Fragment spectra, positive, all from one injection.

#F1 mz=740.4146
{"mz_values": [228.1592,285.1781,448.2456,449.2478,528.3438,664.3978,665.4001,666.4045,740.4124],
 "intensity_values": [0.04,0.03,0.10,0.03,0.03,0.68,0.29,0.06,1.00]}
Tentative composition C37H55N8O8+. The selected precursor is its M+1 isotope peak. Elutes at 8.6 min.

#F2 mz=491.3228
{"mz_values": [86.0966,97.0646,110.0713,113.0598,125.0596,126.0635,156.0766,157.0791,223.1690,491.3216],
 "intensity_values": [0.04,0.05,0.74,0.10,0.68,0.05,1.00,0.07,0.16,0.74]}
Small ions: 156.0766 C6H10N3O2+, 125.0596 C7H9O2+, 113.0598 C6H9O2+, 110.0713 C5H8N3+, 97.0646 C6H9O+. Often a marker: 110.0713 (histidine immonium); isomers are possible. Formula candidates: C26H43N4O5+, score 0.16. Elutes at 8.9 min.

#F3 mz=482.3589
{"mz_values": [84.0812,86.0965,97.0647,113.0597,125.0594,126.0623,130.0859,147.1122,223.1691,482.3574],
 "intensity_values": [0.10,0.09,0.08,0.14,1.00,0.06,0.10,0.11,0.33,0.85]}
Formula candidates: C26H48N3O5+, score 0.58. If right, neutral C26H47N3O5, [M+H]+. Under C26H48N3O5+: assigned ions: 223.1691 C14H23O2+, 147.1122 C6H15N2O2+, 130.0859 C6H12NO2+, 125.0594 C7H9O2+, 113.0597 C6H9O2+, 97.0647 C6H9O+, 86.0965 C5H12N+, 84.0812 C5H10N+. Elutes at 8.9 min.

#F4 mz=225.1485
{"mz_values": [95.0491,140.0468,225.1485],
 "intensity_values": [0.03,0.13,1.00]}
Ion C13H21O3+, likely [M+H]+ of C13H20O3; structure open. Class: Pyrans. Elutes at 9.0 min.
Peaks: 95.0491 C6H7O+; 140.0468 C7H8O3+•; 225.1485 C13H21O3+ precursor

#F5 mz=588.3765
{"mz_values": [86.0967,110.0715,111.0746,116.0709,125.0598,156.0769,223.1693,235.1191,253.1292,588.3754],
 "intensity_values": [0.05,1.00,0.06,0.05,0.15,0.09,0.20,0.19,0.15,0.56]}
Small ions: 125.0598 C7H9O2+, 116.0709 C5H10NO2+. Elutes at 9.2 min.

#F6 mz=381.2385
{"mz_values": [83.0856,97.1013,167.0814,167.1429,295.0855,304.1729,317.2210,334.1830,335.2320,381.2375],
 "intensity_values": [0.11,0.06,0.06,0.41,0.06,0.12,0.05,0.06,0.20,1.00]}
Formula candidates: C20H33N2O5+, score 0.89. If right, neutral C20H32N2O5, [M+H]+. Under C20H33N2O5+: assigned ions: 335.2320 C19H31N2O3+, 317.2210 C19H29N2O2+, 167.1429 C11H19O+, 167.0814 C8H11N2O2+, 97.1013 C7H13+, 83.0856 C6H11+. Elutes at 9.3 min.

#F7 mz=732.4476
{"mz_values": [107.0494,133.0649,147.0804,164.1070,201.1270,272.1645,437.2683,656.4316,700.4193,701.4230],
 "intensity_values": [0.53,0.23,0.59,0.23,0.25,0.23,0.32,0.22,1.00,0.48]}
Neutral losses: CH4O to 700.4193. Small ions: 164.1070 C10H14NO+, 107.0494 C7H7O+. Formula candidates: C44H62NO8+, score 0.22. Elutes at 10.0 min.

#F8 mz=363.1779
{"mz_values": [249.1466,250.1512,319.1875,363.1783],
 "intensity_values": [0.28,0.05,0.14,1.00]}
Ion C18H28NaO6+, likely [M+Na]+ of C18H28O6; structure open. Elutes at 10.1 min.
Peaks: 249.1466 C13H22NaO3+; 319.1875 C17H28NaO4+; 363.1783 C18H28NaO6+ precursor

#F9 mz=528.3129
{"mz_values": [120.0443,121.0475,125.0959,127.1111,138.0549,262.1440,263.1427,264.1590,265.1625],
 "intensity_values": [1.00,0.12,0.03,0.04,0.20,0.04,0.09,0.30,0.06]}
Tentative composition C30H43N2O6+. The selected precursor is its M+1 isotope peak. Elutes at 10.3 min.

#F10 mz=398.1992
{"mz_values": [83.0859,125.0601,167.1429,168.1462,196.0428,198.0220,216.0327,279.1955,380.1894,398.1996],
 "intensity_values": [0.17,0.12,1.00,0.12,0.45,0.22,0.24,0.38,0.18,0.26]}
Tentative composition C20H32NO5S+. Elutes at 10.6 min.
Peaks: 83.0859 C6H11+; 125.0601 C7H9O2+; 167.1429 C11H19O+; 196.0428 C9H10NO2S+; 198.0220 C8H8NO3S+; 216.0327 C8H10NO4S+; 279.1955 C17H27O3+; 380.1894 C20H30NO4S+; 398.1996 C20H32NO5S+ precursor

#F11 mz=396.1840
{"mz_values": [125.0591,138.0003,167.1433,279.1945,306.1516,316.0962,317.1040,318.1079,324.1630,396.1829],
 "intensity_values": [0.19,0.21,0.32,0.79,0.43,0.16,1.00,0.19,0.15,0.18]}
Tentative composition C20H30NO5S+. Elutes at 10.8 min.
Peaks: 125.0591 C7H9O2+; 138.0003 C6H4NOS+; 167.1433 C11H19O+; 279.1945 C17H27O3+; 306.1516 C17H24NO2S+; 324.1630 C17H26NO3S+; 396.1829 C20H30NO5S+ precursor
Chance of each structure for C20H29NO5S [M+H]+: 0.21 latrunculin B, CC1=CC(=O)OC2CC(CCC(C)C=CCC1)OC(O)(C1CSC(=O)N1)C2; 0.79 something else

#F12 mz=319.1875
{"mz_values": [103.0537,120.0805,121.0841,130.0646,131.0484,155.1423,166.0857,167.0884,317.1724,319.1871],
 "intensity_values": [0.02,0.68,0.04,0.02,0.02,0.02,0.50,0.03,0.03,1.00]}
Small ions: 120.0805 C8H10N+. Often a marker: 120.0805 (phenylalanine immonium); isomers are possible. Elutes at 11.0 min.

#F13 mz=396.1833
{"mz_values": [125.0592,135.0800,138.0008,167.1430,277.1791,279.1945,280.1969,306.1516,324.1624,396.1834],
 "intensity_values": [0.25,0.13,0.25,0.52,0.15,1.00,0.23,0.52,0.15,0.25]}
Tentative composition C20H30NO5S+. Elutes at 11.3 min.
Peaks: 125.0592 C7H9O2+; 135.0800 C9H11O+; 138.0008 C6H4NOS+; 167.1430 C11H19O+; 277.1791 C17H25O3+; 279.1945 C17H27O3+; 306.1516 C17H24NO2S+; 324.1624 C17H26NO3S+; 396.1834 C20H30NO5S+ precursor
Chance of each structure for C20H29NO5S [M+H]+: 0.21 latrunculin B, CC1=CC(=O)OC2CC(CCC(C)C=CCC1)OC(O)(C1CSC(=O)N1)C2; 0.79 something else

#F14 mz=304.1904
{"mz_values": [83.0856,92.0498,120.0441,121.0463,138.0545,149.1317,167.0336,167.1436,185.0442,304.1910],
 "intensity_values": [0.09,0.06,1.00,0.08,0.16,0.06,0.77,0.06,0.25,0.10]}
Small ions: 167.1436 C11H19O+, 149.1317 C11H17+, 92.0498 C6H6N+, 83.0856 C6H11+. Elutes at 11.7 min.

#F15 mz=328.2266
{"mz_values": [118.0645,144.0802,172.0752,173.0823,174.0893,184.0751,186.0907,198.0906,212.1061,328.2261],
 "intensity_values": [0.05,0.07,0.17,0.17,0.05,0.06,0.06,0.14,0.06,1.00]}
Small ions: 144.0802 C10H10N+, 118.0645 C8H8N+. Elutes at 11.9 min.

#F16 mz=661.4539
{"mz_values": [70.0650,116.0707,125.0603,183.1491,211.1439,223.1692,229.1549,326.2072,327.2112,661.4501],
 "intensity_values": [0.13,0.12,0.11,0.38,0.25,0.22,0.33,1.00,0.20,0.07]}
Small ions: 125.0603 C7H9O2+, 116.0707 C5H10NO2+, 70.0650 C4H8N+. Formula candidates: C36H61N4O7+, score 0.11. Elutes at 12.0 min.

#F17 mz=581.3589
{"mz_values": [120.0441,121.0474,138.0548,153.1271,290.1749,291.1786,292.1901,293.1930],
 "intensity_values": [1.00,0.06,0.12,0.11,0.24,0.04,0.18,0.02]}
Small ions: 153.1271 C10H17O+, 138.0548 C7H8NO2+. Elutes at 12.1 min.

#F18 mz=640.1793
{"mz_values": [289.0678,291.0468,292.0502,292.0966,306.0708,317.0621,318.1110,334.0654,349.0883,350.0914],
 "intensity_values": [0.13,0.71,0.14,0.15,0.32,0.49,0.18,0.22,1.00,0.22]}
Formula candidates: C33H31NNaO11+, score 0.08. Elutes at 13.2 min.

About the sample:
Species: Burkholderia
Mass spectrometer: impact
Run details: time: 24 h; extract: solid-phase extraction; medium: LB; strain: Burkholderia multivorans CF-1
Title: Burkholderia trimethoprim LB
Repository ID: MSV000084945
